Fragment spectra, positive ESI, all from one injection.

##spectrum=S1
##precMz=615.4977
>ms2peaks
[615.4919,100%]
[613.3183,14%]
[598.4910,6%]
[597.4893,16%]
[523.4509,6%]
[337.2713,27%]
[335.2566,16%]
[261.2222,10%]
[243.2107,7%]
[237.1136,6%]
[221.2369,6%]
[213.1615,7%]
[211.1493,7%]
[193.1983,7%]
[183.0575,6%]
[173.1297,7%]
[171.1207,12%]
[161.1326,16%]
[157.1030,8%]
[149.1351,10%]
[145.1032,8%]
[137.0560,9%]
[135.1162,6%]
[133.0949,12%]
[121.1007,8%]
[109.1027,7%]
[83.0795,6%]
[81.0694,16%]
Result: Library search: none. No confident formula. By mass alone: 161.1326 C12H17+, 135.1162 C10H15+, 121.1007 C9H13+, 81.0694 C6H9+. Elutes at 742 s.

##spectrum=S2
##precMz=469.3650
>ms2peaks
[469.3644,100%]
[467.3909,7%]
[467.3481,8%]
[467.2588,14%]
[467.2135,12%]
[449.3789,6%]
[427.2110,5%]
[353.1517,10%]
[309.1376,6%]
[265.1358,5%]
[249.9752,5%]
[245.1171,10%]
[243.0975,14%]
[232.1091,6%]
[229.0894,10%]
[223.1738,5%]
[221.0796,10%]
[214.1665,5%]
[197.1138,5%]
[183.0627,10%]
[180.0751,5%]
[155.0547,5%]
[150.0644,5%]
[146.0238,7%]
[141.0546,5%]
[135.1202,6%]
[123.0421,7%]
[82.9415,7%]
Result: Tentative composition C29H50NaO3+. Another ion of the same compound would help confirm this. Elutes at 744 s.

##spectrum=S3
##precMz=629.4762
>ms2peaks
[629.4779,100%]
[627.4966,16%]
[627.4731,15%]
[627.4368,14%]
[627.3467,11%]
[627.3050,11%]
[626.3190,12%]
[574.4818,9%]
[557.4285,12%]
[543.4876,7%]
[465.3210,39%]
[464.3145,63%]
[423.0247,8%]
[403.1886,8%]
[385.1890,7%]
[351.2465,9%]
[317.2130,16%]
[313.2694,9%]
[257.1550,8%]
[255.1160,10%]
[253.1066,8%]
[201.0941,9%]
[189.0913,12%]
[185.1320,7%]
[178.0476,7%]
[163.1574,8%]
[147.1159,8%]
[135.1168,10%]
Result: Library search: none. No confident formula. By mass alone: 147.1159 C11H15+, 135.1168 C10H15+. Elutes at 747 s.

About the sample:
Organism: Citrus sinensis
Instrument: maXis 4G
Study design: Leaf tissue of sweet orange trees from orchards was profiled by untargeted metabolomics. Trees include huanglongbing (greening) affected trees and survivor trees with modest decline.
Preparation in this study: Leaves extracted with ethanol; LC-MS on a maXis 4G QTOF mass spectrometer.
Method: maXis 4G LC-MS
Material: leaf
Extract: ethanol
Data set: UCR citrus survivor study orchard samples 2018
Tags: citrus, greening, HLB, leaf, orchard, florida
